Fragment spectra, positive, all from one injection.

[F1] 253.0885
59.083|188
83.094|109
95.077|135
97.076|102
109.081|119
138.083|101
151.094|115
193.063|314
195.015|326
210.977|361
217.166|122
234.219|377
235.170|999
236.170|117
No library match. No confident formula. Elutes at 22.7 min.

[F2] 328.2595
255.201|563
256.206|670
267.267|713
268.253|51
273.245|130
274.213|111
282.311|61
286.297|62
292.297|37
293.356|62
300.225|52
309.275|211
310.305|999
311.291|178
Ion formula probably C20H35NNaO+. This ion alone may not settle the call. Elutes at 23.2 min.

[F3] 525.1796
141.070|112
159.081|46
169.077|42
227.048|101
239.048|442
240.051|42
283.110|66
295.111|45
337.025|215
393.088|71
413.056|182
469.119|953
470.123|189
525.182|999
C25H35O8P2+; most likely C25H34O8P2 as [M+H]+. No structure assigned. Estimated probability 0.75. Elutes at 23.4 min.
Chance of each structure for C25H34O8P2 [M+H]+: CC(C)(C)c1ccc(OP2(=O)OCC3(CO2)COP(=O)(Oc2ccc(C(C)(C)C)cc2)OC3)cc1 (in silico): 0.12; CC(C)(C)c1ccccc1OP1(=O)OCC2(CO1)COP(=O)(Oc1ccccc1C(C)(C)C)OC2 (in silico): 0.05; other: 0.83
Annotated peaks: 525.182 = precursor; 469.119 = C21H27O8P2+ (loss of C4H8); 413.056 = C17H19O8P2+ (loss of C8H16); 337.025 = C11H15O8P2+ (loss of C14H20); 295.111 = C15H20O4P+; 283.110 = C14H20O4P+; 239.048 = C11H12O4P+; 227.048 = C10H12O4P+; 159.081 = C11H11O+; 141.070 = C11H9+

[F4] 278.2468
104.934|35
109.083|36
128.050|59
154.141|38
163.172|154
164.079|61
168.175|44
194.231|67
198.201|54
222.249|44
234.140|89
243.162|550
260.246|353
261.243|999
Ion formula C18H32NO+; adduct and structure open. A better scan would help confirm this. Elutes at 23.5 min.

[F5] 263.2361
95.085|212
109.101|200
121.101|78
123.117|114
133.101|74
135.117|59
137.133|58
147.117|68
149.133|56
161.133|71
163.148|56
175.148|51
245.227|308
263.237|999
Ion formula C18H31O+; adduct and structure open. Class: Fatty Acyls. Estimated probability 1.00. Elutes at 23.7 min.
Annotated peaks: 263.237 = precursor; 245.227 = C18H29+ (loss of H2O); 175.148 = C13H19+ (loss of C5H12O); 163.148 = C12H19+ (loss of C6H12O); 161.133 = C12H17+ (loss of C6H14O); 149.133 = C11H17+ (loss of C7H14O); 147.117 = C11H15+ (loss of C7H16O); 137.133 = C10H17+ (loss of C8H14O); 135.117 = C10H15+ (loss of C8H16O); 133.101 = C10H13+ (loss of C8H18O); 123.117 = C9H15+ (loss of C9H16O); 121.101 = C9H13+ (loss of C9H18O); 109.101 = C8H13+ (loss of C10H18O); 95.085 = C7H11+ (loss of C11H20O)

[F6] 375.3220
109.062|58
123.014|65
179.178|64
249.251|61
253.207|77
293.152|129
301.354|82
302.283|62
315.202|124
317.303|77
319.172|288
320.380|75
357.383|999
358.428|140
Ion formula C23H44NaO2+; adduct and structure open. This ion alone may not settle the call. Elutes at 24.1 min.

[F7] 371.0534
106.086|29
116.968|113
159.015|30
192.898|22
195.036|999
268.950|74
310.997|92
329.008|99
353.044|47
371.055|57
Likely metal adduct ion. Estimated probability 0.78. Elutes at 24.1 min.

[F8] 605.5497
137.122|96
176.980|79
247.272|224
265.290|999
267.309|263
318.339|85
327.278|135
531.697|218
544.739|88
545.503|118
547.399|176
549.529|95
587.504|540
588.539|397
Ion formula C39H73O4+; adduct and structure open. A better scan would help confirm this. Elutes at 24.4 min.

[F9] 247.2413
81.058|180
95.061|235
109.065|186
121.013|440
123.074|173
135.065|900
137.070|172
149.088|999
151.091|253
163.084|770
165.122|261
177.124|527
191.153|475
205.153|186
Ion formula C18H31+; adduct and structure open. A better scan would help confirm this. Much of the strong signal is not assigned to this ion. Elutes at 24.5 min.

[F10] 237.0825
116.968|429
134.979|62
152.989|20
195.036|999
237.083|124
Likely calcium adduct ion: CaC8H21O3S+. Estimated probability 0.93. Elutes at 24.5 min.

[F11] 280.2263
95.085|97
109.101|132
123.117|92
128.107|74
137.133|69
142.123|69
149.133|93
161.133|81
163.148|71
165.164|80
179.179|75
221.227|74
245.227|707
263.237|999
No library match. No confident formula. Small ions: 165.164 C12H21+, 163.148 C12H19+, 161.133 C12H17+, 149.133 C11H17+, 142.123 C8H16NO+, 137.133 C10H17+, 128.107 C7H14NO+, 123.117 C9H15+, 109.101 C8H13+, 95.085 C7H11+. Elutes at 24.7 min.

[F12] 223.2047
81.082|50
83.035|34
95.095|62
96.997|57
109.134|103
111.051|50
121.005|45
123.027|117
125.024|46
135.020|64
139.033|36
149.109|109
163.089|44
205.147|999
Ion formula probably C15H27O+. A better scan would help confirm this. Much of the strong signal is not assigned to this ion. Elutes at 24.9 min.

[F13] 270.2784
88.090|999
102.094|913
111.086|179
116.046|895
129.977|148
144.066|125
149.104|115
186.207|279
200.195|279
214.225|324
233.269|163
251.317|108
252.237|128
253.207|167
Ion formula probably C17H36NO+. A better scan would help confirm this. Elutes at 25.3 min.

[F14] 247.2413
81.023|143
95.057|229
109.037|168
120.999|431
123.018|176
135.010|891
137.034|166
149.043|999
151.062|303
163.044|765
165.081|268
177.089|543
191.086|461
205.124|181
Ion formula C18H31+; adduct and structure open. A better scan would help confirm this. Much of the strong signal is not assigned to this ion. Elutes at 25.5 min.

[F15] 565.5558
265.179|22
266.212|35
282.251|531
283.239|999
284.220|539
Ion formula probably C36H71N2O2+. What was isolated is the M+2 isotope of that ion. Elutes at 25.5 min.

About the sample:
Source: Homo sapiens
Instrument: LTQ Orbitrap Velos
Treatment: MERS-CoV expressing RFP infection
Time: 24 hours
Method: lipidomics, positive mode
Material: Calu-3 2B4 cells
Data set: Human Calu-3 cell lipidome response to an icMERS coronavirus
